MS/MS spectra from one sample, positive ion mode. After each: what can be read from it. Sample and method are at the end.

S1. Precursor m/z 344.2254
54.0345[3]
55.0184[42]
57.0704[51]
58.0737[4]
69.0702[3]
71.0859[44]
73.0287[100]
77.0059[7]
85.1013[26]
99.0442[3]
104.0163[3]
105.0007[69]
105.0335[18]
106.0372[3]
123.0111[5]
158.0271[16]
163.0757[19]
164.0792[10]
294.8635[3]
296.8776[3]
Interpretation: C18H34NO3S+; most likely C18H33NO3S as [M+H]+. No structure assigned. (p = 0.72). tR 6.3 min.
Peak formulas, by exact mass: 163.0757 C10H11O2+; 158.0271 C6H8NO2S+; 123.0111 C3H7O3S+; 105.0335 C7H5O+; 105.0007 C3H5O2S+; 85.1013 C6H13+; 77.0059 C2H5OS+; 73.0287 C3H5O2+; 71.0859 C5H11+; 57.0704 C4H9+; 55.0184 C3H3O+
Ranked candidates for C18H33NO3S [M+H]+: CCCCCCCCCCCCOC(=O)CCS(=O)CCC#N (in silico), p=0.15; not listed, p=0.85

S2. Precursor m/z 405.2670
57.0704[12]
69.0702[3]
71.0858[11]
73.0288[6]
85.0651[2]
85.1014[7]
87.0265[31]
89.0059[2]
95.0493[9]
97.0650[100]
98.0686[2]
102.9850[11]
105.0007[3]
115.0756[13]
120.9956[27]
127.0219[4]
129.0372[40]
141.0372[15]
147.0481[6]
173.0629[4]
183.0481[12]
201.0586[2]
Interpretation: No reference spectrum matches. Candidate ion formulas, none certain: C21H41O5S+ (score 0.43, explains 100%). Fragments with one fitting formula: 115.0756 C6H11O2+, 97.0650 C6H9O+, 95.0493 C6H7O+, 85.1014 C6H13+, 73.0288 C3H5O2+, 71.0858 C5H11+, 57.0704 C4H9+. tR 6.2 min.

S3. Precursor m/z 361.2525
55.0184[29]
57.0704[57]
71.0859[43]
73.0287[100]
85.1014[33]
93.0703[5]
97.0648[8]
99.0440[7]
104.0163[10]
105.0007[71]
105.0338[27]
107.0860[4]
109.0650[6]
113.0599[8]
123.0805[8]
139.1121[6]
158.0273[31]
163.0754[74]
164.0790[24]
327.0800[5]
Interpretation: Best ion formula, uncertain: C18H37N2O3S+. (p = 0.54). tR 6.3 min.
Peak formulas, by exact mass: 163.0754 C10H11O2+; 158.0273 C6H8NO2S+; 139.1121 C9H15O+; 123.0805 C8H11O+; 113.0599 C6H9O2+; 109.0650 C7H9O+; 107.0860 C8H11+; 105.0338 C7H5O+; 105.0007 C3H5O2S+; 104.0163 C3H6NOS+; 99.0440 C5H7O2+; 97.0648 C6H9O+; 93.0703 C7H9+; 85.1014 C6H13+; 73.0287 C3H5O2+; 71.0859 C5H11+; 57.0704 C4H9+; 55.0184 C3H3O+
Ranked candidates for C18H33NO3S [M+NH4]+: CCCCCCCCCCCCOC(=O)CCS(=O)CCC#N (in silico), p=0.19; not listed, p=0.81

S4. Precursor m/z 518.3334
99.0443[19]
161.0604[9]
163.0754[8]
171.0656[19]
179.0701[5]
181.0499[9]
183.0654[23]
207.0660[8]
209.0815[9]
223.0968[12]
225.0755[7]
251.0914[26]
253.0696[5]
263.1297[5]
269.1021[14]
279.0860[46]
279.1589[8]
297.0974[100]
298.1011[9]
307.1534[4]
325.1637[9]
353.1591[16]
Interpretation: Best ion formula, uncertain: C26H48NO9+. A better scan would help confirm this. (p = 0.72). tR 6.3 min.
Peak formulas, by exact mass: 279.1589 C16H23O4+; 279.0860 C14H15O6+; 269.1021 C13H17O6+; 251.0914 C13H15O5+; 225.0755 C11H13O5+; 223.0968 C12H15O4+; 209.0815 C11H13O4+; 207.0660 C11H11O4+; 183.0654 C9H11O4+; 181.0499 C9H9O4+; 179.0701 C10H11O3+; 171.0656 C8H11O4+; 163.0754 C10H11O2+; 161.0604 C10H9O2+; 99.0443 C5H7O2+

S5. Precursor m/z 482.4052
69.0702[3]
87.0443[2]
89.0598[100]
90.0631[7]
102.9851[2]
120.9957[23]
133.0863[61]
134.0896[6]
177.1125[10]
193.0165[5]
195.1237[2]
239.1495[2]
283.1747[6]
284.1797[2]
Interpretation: C25H56NO7+; most likely C25H52O7 as [M+NH4]+. No structure assigned. (p = 0.87). tR 6.7 min.
Peak formulas, by exact mass: 283.1747 C12H27O7+
Ranked candidates for C25H52O7 [M+NH4]+: CCCCCCCCCCCCCOCCOCCOCCOCCOCCOCCO, p=0.09; CCCCCCCCCCCC(C)OCCOCCOCCOCCOCCOCCO (in silico), p=0.09; CCCCCCC(CCCCCC)OCCOCCOCCOCCOCCOCCO (in silico), p=0.03; not listed, p=0.79

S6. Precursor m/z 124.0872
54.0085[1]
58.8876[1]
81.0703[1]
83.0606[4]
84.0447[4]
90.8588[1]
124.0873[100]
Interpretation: Best ion formula, uncertain: C6H10N3+. tR 6.3 min.

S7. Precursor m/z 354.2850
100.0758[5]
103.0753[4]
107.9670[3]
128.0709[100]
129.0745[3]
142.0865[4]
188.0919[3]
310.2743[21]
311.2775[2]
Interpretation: Ion formula C17H40NO6+; adduct and structure open. Likely class: Organooxygen compounds. A better scan would help confirm this. (p = 0.97). tR 5.3 min.

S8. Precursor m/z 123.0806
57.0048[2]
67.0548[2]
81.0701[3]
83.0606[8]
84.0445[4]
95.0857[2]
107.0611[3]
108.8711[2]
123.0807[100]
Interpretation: Best ion formula, uncertain: C8H11O+. tR 5.9 min.

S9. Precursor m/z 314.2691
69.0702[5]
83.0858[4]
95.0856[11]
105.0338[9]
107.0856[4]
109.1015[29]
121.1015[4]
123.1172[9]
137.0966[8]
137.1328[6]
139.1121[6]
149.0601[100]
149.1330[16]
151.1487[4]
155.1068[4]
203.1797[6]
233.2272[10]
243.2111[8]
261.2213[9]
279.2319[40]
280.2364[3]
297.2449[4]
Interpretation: Ion formula C18H36NO3+; adduct and structure open. tR 5.7 min.

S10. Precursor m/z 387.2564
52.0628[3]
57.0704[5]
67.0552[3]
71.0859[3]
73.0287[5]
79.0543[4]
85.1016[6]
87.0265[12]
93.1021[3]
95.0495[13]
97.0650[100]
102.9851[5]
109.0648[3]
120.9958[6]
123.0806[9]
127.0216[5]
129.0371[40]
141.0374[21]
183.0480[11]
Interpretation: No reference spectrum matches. Candidate ion formulas, none certain: C21H39O4S+ (score 0.53, explains 92%). If right, neutral C21H38O4S, [M+H]+. If C21H39O4S+: fragment formulas: 183.0480 C9H11O2S+, 141.0374 C7H9OS+, 129.0371 C6H9OS+, 127.0216 C6H7OS+, 123.0806 C8H11O+, 120.9958 C3H5O3S+, 102.9851 C3H3O2S+, 97.0650 C6H9O+, 95.0495 C6H7O+, 87.0265 C4H7S+, 85.1016 C6H13+, 73.0287 C3H5O2+, 57.0704 C4H9+. tR 6.8 min.

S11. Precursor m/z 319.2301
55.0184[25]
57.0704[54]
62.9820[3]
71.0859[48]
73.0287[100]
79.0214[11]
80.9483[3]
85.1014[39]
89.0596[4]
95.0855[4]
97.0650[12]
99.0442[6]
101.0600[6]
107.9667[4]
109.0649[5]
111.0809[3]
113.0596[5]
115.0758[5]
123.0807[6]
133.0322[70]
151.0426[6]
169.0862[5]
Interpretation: Best ion formula, uncertain: C17H35O3S+. (p = 0.69). tR 6.5 min.
Peak formulas, by exact mass: 151.0426 C5H11O3S+; 133.0322 C5H9O2S+; 123.0807 C8H11O+; 115.0758 C6H11O2+; 113.0596 C6H9O2+; 109.0649 C7H9O+; 101.0600 C5H9O2+; 99.0442 C5H7O2+; 97.0650 C6H9O+; 95.0855 C7H11+; 85.1014 C6H13+; 79.0214 C2H7OS+; 73.0287 C3H5O2+; 71.0859 C5H11+; 57.0704 C4H9+; 55.0184 C3H3O+
Ranked candidates for C17H34O3S [M+H]+: dodecyl 3-(2-hydroxyethylsulfanyl)propanoate, CCCCCCCCCCCCOC(=O)CCSCCO, p=0.23; not listed, p=0.77

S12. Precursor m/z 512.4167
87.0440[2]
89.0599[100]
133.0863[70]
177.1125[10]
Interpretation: [M+NH4]+ of C26H54O8; a weak lead is Dodecylheptaglycol, CCCCCCCCCCCCOCCOCCOCCOCCOCCOCCOCCO or something close to it. Likely class: Organooxygen compounds. (p = 0.56). tR 6.4 min.
Peak formulas, by exact mass: 177.1125 C8H17O4+; 133.0863 C6H13O3+; 89.0599 C4H9O2+
Ranked candidates for C26H54O8 [M+NH4]+: Dodecylheptaglycol, CCCCCCCCCCCCOCCOCCOCCOCCOCCOCCOCCO, p=0.56; not listed, p=0.44

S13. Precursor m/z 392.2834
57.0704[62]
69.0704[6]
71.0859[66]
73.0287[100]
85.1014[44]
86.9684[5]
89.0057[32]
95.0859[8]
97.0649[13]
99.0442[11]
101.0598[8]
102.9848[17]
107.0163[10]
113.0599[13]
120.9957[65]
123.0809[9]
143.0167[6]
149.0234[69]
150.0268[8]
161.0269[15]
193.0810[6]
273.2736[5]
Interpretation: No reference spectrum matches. Candidate ion formulas, none certain: C20H42NO4S+ (score 0.88, explains 94%). If right, neutral C20H41NO4S, [M+H]+. If C20H42NO4S+: main product ions: 161.0269 C6H9O3S+, 143.0167 C6H7O2S+, 123.0809 C8H11O+, 120.9957 C3H5O3S+, 113.0599 C6H9O2+, 107.0163 C3H7O2S+, 102.9848 C3H3O2S+, 101.0598 C5H9O2+, 99.0442 C5H7O2+, 97.0649 C6H9O+, 95.0859 C7H11+, 89.0057 C3H5OS+, 85.1014 C6H13+, 73.0287 C3H5O2+, 71.0859 C5H11+, 69.0704 C5H9+, 57.0704 C4H9+. tR 6.3 min.

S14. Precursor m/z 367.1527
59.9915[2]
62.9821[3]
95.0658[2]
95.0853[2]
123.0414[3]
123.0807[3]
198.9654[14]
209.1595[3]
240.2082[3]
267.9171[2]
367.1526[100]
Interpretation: Best ion formula, uncertain: C20H24NaO5+. This ion alone may not settle the call. tR 5.6 min.

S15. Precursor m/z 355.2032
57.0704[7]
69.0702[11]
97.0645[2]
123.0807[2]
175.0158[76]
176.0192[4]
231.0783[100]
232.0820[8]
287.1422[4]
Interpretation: Best ion formula, uncertain: C19H32O4P+. (p = 0.61). tR 6.1 min.
Peak formulas, by exact mass: 287.1422 C14H24O4P+; 231.0783 C10H16O4P+; 175.0158 C6H8O4P+; 69.0702 C5H9+; 57.0704 C4H9+

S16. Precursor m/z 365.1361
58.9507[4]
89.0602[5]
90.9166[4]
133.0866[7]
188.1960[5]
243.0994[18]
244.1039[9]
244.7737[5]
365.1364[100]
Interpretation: Best ion formula, uncertain: C20H22NaO5+. (p = 0.79). tR 6.0 min.
Peak formulas, by exact mass: 365.1364 precursor; 243.0994 C13H16NaO3+

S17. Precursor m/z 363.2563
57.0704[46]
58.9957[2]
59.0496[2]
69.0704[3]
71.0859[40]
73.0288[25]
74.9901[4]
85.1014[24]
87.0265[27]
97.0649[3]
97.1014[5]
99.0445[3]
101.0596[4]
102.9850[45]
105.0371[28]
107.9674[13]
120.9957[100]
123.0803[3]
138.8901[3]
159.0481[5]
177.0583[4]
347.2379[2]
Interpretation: C19H39O4S+; most likely C19H38O4S as [M+H]+. No structure assigned. (p = 0.75). tR 6.2 min.
Peak formulas, by exact mass: 159.0481 C7H11O2S+; 120.9957 C3H5O3S+; 105.0371 C4H9OS+; 102.9850 C3H3O2S+; 97.1014 C7H13+; 87.0265 C4H7S+; 85.1014 C6H13+; 74.9901 C2H3OS+; 73.0288 C3H5O2+; 71.0859 C5H11+; 57.0704 C4H9+

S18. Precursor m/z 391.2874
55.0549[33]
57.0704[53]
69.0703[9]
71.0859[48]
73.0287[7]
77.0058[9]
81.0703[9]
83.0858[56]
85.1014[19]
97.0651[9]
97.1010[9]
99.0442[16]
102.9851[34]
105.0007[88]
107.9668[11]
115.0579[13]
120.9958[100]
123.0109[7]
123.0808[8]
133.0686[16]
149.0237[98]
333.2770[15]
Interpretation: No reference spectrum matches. Candidate ion formulas, none certain: C21H43O4S+ (score 0.27, explains 96%). Fragments with one fitting formula: 123.0808 C8H11O+, 99.0442 C5H7O2+, 97.1010 C7H13+, 97.0651 C6H9O+, 85.1014 C6H13+, 83.0858 C6H11+, 81.0703 C6H9+, 73.0287 C3H5O2+, 71.0859 C5H11+, 69.0703 C5H9+, 57.0704 C4H9+, 55.0549 C4H7+. tR 6.7 min.

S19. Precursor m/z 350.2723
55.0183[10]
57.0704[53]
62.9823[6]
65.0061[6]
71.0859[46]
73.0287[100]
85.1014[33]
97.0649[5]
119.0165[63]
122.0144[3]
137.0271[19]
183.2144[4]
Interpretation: C18H40NO3S+; most likely C18H36O3S as [M+NH4]+. No structure assigned. (p = 0.77). tR 6.3 min.
Peak formulas, by exact mass: 137.0271 C4H9O3S+; 119.0165 C4H7O2S+; 97.0649 C6H9O+; 85.1014 C6H13+; 73.0287 C3H5O2+; 71.0859 C5H11+; 65.0061 CH5OS+; 57.0704 C4H9+; 55.0183 C3H3O+

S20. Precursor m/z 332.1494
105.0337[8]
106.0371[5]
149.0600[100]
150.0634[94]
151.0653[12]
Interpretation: [M+NH4]+ of C18H18O5: Diethylene glycol dibenzoate, O=C(OCCOCCOC(=O)c1ccccc1)c1ccccc1. Much of the strong signal is not assigned to this ion. tR 5.3 min.

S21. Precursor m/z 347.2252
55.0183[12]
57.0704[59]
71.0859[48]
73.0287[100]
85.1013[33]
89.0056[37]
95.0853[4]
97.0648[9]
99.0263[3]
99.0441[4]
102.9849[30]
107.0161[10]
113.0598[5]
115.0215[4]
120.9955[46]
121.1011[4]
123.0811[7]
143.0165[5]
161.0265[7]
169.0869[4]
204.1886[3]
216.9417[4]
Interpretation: Best ion formula, uncertain: C18H35O4S+. (p = 0.66). tR 6.3 min.
Peak formulas, by exact mass: 161.0265 C6H9O3S+; 143.0165 C6H7O2S+; 123.0811 C8H11O+; 120.9955 C3H5O3S+; 115.0215 C5H7OS+; 113.0598 C6H9O2+; 107.0161 C3H7O2S+; 102.9849 C3H3O2S+; 97.0648 C6H9O+; 89.0056 C3H5OS+; 85.1013 C6H13+; 73.0287 C3H5O2+; 71.0859 C5H11+; 57.0704 C4H9+; 55.0183 C3H3O+

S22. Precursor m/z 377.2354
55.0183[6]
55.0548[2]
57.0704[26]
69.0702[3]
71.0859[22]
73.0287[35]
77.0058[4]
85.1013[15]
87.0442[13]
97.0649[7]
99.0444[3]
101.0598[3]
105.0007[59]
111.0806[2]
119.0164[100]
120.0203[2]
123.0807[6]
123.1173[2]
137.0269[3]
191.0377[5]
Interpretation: C19H37O5S+; most likely C19H36O5S as [M+H]+. No structure assigned. Likely class: Carboxylic acids and derivatives. (p = 0.88). tR 6.5 min.
Peak formulas, by exact mass: 191.0377 C7H11O4S+; 123.0807 C8H11O+; 119.0164 C4H7O2S+; 105.0007 C3H5O2S+; 97.0649 C6H9O+; 87.0442 C4H7O2+; 85.1013 C6H13+; 73.0287 C3H5O2+; 71.0859 C5H11+; 57.0704 C4H9+; 55.0183 C3H3O+

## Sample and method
Source: Homo sapiens
Instrument: Q Exactive
Method: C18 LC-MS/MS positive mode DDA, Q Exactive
Material: tooth crown (enamel and dentin)
Treatment: no bleaching (control)
Project: phase 3 300 human teeth samples
